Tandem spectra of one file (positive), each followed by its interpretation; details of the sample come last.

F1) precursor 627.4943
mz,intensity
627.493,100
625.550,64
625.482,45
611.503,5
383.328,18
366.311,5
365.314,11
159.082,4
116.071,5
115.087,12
Tentative composition C38H68NaO5+. This scan alone may not settle the call. It comes off at 13.1 min.

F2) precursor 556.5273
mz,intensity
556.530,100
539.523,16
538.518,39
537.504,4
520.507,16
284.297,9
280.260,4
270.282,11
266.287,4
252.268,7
Tentatively the lipid Cer 34:0;O3 (C34H69NO4, [M+H]+). This scan alone may not settle the call. (p = 0.69). It comes off at 13.1 min.
Fragment ions: 252.268 C17H34N+ | 520.507 C34H66NO2+ | 538.518 C34H68NO3+ | 556.530 C34H70NO4+ (precursor)

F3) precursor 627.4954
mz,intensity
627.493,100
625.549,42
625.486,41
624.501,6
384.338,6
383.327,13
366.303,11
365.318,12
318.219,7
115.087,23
Small ions: 115.087 C5H11N2O+. It comes off at 13.2 min.

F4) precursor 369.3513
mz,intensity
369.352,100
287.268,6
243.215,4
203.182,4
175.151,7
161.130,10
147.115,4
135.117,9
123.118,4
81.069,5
Ion formula C27H45+; adduct and structure open. It comes off at 13.2 min.

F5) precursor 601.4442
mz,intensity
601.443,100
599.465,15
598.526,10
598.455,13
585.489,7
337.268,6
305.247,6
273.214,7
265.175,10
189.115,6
Unknown. It comes off at 13.1 min.

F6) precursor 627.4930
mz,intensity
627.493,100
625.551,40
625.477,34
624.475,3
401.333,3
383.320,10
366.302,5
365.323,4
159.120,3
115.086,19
Tentative composition C38H68NaO5+. This scan alone may not settle the call. It comes off at 13.2 min.

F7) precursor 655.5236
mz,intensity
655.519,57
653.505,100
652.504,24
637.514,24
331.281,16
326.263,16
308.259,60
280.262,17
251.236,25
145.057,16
Mass differences fit H2O to 637.514. It comes off at 13.2 min.

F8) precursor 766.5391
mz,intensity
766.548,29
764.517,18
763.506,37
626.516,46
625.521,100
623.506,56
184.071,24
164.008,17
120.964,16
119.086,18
Tentative composition C43H77NO8P+. It comes off at 13.2 min.

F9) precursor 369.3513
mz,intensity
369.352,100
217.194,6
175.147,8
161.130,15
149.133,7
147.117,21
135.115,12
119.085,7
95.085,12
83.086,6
Ion formula C27H45+; adduct and structure open. It comes off at 13.2 min.

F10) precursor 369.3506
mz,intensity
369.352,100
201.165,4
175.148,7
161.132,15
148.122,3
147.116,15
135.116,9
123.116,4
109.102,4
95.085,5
Tentatively Cholesterol, CC(C)CCCC(C)C1CCC2C3CC=C4CC(O)CCC4(C)C3CCC12C (C27H46O, [M+H-H2O]+). Class: Steroids and steroid derivatives. (p = 0.58). It comes off at 13.2 min.
Fragment ions: 95.085 C7H11+ | 109.102 C8H13+ | 123.116 C9H15+ | 135.116 C10H15+ | 147.116 C11H15+ | 161.132 C12H17+ | 175.148 C13H19+ | 369.352 C27H45+ (precursor)
Possible structures for C27H46O [M+H-H2O]+ (probability): Cholesterol, CC(C)CCCC(C)C1CCC2C3CC=C4CC(O)CCC4(C)C3CCC12C (0.58) | something else (0.42)

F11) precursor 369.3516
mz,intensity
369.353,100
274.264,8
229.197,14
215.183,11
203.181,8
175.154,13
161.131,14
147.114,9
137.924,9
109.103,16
Tentative composition C27H45+. It comes off at 13.2 min.

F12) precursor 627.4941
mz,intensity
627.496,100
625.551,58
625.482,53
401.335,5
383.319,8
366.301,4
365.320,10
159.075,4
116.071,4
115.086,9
Tentative composition C38H68NaO5+. This scan alone may not settle the call. It comes off at 13.1 min.

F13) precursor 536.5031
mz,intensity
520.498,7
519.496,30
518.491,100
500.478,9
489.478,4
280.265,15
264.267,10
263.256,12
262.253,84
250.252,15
Likely formula C34H65NO3 ([M+H]+, ion C34H66NO3+). This scan alone may not settle the call. (p = 0.74). It comes off at 13.1 min.
Fragment ions: 250.252 C17H32N+ | 262.253 C18H32N+ | 264.267 C18H34N+ | 518.491 C34H64NO2+

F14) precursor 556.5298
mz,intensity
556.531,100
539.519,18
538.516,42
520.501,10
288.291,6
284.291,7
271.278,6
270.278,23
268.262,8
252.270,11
Ion formula C34H70NO4+; adduct and structure open. This scan alone may not settle the call. It comes off at 13.1 min.

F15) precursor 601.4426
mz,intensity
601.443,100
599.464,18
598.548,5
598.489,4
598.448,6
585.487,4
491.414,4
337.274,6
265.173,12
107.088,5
Unassigned. It comes off at 13.1 min.

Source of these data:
Organism: Mus musculus
Instrument: maXis
Preparation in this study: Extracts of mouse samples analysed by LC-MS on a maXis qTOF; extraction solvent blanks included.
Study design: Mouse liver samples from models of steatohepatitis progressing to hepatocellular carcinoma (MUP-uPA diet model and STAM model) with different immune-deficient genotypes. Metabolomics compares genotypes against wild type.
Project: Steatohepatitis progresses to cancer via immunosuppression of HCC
